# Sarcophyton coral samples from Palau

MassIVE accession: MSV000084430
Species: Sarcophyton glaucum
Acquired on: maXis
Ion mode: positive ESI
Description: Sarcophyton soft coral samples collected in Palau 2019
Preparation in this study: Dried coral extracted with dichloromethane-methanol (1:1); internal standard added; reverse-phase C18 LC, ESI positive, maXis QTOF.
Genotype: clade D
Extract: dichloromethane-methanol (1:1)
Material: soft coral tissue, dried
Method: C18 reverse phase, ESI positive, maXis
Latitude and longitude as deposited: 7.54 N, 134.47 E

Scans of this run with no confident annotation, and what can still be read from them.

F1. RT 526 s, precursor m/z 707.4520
	107.056 : 3
	175.088 : 2
	184.052 : 13 C12H8O2+•
	243.119 : 2
	313.164 : 10 C16H25O6+
	314.171 : 3
	327.152 : 3
	327.183 : 7
	343.215 : 8
	355.179 : 5
	359.288 : 2
	371.176 : 4
	397.093 : 2
	400.338 : 2
	671.424 : 6
	672.440 : 2
	675.418 : 6
	676.437 : 2
	689.440 : 100 C41H62NaO7+
	690.444 : 60 C41H63NaO7+•
	691.448 : 12
	692.452 : 2
	704.497 : 3
	704.533 : 3
	704.587 : 3
	705.466 : 8
	705.573 : 2
	707.450 : 59 C41H64NaO8+ precursor
Result: Best ion formula, uncertain: C41H64NaO8+. This scan alone may not settle the call.

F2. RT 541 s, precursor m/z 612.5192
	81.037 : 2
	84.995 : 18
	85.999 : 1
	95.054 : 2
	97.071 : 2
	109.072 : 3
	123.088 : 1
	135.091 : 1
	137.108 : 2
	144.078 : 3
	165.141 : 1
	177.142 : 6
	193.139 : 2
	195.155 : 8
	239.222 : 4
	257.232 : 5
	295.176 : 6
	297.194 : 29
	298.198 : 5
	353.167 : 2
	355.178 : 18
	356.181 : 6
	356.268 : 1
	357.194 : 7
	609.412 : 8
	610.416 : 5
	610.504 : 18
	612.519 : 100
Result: Small ions: 137.108 C8H13N2+, 135.091 C8H11N2+. No formula scored well. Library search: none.

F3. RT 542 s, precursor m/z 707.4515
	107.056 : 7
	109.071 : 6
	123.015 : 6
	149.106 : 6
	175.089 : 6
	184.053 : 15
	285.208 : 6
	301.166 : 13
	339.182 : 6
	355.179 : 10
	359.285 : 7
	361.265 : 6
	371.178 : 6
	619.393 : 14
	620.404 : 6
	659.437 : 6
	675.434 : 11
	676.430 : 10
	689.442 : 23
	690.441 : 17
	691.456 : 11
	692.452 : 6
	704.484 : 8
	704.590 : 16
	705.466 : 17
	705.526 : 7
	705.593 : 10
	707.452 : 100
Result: Best ion formula, uncertain: C41H64NaO8+. This scan alone may not settle the call.

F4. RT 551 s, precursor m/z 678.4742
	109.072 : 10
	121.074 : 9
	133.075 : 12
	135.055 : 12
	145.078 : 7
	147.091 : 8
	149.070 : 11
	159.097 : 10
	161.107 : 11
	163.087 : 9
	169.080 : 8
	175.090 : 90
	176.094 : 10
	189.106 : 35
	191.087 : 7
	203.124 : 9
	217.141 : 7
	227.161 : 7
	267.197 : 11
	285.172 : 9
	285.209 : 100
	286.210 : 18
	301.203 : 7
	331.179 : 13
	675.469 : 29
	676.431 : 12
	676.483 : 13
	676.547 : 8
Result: No formula scored well. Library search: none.

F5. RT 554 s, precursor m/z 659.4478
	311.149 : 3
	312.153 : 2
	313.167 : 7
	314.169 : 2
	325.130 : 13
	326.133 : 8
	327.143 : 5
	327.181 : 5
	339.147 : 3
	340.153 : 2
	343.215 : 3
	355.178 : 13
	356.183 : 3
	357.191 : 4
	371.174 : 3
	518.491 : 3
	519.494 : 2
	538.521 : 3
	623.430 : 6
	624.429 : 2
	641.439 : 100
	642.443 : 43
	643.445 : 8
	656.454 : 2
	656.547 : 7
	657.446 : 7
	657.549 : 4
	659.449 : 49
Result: Candidate ion formulas, none certain: C34H63N2O10+, score 0.39. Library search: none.

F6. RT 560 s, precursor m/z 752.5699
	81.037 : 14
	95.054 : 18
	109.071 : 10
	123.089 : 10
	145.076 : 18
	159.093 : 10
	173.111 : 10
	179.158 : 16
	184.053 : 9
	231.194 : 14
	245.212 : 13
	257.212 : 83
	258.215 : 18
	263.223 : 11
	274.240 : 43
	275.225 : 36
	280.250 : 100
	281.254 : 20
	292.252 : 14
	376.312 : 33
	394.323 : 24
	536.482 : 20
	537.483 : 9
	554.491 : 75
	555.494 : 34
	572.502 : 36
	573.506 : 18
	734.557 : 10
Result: Precursor loses H2O to 734.557. No formula scored well. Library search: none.

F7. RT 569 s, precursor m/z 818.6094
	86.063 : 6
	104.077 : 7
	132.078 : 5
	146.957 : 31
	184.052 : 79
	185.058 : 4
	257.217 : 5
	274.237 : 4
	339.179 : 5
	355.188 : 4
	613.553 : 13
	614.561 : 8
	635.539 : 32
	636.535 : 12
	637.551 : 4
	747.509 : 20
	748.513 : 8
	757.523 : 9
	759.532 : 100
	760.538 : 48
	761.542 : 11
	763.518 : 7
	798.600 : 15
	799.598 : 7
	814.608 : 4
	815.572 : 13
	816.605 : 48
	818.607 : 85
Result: Precursor loses HF to 798.600, C3H9N to 759.532. No formula scored well. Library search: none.

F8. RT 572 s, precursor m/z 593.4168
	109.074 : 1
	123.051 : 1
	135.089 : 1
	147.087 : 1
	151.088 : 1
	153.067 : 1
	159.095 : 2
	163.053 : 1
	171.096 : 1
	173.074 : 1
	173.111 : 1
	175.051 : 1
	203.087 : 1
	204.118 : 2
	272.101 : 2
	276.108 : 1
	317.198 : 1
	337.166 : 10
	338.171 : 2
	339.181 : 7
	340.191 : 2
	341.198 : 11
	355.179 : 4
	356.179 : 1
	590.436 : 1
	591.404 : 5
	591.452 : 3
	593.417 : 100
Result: No formula scored well. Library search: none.

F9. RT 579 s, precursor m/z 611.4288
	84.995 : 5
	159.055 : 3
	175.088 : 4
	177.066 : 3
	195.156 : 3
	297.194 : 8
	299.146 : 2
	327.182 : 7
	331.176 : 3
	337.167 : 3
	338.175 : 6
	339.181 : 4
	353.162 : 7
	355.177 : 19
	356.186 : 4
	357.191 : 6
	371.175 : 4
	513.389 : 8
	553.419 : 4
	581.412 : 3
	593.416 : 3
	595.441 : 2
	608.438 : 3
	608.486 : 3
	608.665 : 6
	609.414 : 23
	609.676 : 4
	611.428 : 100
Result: Precursor loses H2O to 593.416. No formula scored well. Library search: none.

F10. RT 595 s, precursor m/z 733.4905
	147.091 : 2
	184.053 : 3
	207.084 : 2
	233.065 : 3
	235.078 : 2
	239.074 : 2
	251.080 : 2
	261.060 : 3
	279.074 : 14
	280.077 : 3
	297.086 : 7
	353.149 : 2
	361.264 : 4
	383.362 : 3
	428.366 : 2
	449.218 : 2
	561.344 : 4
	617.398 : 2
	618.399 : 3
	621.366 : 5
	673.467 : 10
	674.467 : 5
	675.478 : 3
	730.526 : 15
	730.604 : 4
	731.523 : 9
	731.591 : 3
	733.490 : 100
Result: Precursor loses C2H4O2 to 673.467. No formula scored well. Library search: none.

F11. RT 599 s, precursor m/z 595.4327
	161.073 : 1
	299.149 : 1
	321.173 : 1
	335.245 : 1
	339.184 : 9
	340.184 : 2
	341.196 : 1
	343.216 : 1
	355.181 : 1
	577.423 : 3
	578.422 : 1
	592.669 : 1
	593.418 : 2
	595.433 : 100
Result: Candidate ion formulas, none certain: C33H59N2O7+, score 0.84. Top candidate: [M+H]+ of C33H58N2O7. Under C33H59N2O7+: assigned ions: 577.423 C33H57N2O6+, 341.196 C18H29O6+, 299.149 C15H23O6+. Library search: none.

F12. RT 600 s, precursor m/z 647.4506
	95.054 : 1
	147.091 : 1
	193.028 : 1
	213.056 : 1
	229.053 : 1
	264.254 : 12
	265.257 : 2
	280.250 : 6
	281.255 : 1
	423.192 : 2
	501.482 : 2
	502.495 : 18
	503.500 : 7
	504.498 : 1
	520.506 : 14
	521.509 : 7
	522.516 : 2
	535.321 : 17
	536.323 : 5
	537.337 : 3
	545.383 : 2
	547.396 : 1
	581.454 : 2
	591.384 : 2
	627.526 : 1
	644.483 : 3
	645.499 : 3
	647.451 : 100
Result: Best ion formula, uncertain: C36H64NaO8+. This scan alone may not settle the call.

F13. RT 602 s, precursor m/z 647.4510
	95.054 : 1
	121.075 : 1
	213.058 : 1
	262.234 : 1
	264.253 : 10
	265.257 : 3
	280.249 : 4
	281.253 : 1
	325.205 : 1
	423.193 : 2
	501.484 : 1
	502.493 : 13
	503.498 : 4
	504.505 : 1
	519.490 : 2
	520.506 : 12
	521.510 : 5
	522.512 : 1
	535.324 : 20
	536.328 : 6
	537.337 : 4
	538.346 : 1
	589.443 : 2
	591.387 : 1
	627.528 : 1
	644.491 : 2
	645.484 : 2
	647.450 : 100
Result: Best ion formula, uncertain: C36H64NaO8+. This scan alone may not settle the call.

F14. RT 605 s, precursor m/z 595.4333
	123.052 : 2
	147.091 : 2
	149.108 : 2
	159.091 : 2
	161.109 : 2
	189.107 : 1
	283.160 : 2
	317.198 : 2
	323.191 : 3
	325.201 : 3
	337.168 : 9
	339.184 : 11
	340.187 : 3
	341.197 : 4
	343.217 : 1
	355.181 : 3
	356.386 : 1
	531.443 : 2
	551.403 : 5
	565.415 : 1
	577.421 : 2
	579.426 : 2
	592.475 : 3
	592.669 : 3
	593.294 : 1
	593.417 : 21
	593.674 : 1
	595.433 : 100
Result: Small ions: 149.108 C9H13N2+. No formula scored well. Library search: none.

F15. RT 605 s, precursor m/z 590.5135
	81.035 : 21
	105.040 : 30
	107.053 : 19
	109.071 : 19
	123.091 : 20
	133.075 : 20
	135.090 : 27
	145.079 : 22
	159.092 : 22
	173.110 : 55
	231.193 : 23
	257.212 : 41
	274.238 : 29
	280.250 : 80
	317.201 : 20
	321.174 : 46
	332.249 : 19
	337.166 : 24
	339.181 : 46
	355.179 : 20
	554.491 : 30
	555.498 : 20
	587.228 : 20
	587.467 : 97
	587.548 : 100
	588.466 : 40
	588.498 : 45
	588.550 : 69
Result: Precursor loses 2 H2O to 554.491. No formula scored well. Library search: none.

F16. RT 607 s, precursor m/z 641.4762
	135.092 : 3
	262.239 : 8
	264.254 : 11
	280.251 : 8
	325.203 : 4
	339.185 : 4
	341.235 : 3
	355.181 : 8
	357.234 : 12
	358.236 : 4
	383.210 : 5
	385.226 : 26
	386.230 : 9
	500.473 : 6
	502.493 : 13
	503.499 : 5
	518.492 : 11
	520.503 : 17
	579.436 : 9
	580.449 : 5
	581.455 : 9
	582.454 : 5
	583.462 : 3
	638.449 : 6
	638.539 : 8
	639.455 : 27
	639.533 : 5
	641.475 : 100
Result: Precursor loses C2H4O2 to 581.455. Small ions: 135.092 C8H11N2+. No formula scored well. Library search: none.

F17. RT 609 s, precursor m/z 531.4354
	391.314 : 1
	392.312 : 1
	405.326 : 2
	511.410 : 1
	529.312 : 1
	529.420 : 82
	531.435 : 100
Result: Candidate ion formulas, none certain: C33H59N2OS+, score 0.11. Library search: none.

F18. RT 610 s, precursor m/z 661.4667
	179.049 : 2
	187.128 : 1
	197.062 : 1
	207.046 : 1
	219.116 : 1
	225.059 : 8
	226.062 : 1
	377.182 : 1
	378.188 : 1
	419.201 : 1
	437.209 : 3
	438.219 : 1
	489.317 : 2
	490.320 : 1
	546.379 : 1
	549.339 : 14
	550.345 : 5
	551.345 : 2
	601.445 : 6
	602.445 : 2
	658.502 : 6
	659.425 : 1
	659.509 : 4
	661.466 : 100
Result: Best ion formula, uncertain: C37H66NaO8+.

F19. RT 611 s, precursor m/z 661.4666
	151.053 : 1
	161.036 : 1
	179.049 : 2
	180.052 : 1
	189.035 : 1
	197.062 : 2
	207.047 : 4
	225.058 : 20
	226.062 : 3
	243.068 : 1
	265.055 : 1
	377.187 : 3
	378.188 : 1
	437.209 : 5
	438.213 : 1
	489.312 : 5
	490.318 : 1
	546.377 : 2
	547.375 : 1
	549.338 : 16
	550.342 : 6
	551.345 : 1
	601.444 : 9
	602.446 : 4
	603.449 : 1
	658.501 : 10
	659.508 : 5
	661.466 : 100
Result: Best ion formula, uncertain: C37H66NaO8+.
